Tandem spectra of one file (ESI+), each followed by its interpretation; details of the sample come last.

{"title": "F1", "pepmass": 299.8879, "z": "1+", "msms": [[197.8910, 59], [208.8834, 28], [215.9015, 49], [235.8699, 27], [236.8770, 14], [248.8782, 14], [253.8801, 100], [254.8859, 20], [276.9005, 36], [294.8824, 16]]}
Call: Likely inorganic or metal-containing ion. RT 464 s.

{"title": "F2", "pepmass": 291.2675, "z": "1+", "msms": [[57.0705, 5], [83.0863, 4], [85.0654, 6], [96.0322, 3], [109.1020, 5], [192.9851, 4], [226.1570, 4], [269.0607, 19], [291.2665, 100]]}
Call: Best ion formula, uncertain: C20H35O+. Another ion of the same compound would help confirm this. RT 348 s.

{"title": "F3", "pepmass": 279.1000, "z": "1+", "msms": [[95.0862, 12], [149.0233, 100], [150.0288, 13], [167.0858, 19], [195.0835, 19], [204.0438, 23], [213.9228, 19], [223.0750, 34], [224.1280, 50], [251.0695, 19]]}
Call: Mass differences fit C2H4 to 251.0695. RT 307 s.

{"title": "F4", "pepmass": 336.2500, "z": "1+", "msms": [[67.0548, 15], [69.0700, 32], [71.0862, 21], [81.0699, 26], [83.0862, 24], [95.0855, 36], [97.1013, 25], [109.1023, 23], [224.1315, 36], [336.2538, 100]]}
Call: Not annotated. RT 337 s.

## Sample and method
Instrument: Q Exactive
Run type: blank
Method: C18 RP-UHPLC, positive mode, Q Exactive
Title: ONR HumanStudy
Accession: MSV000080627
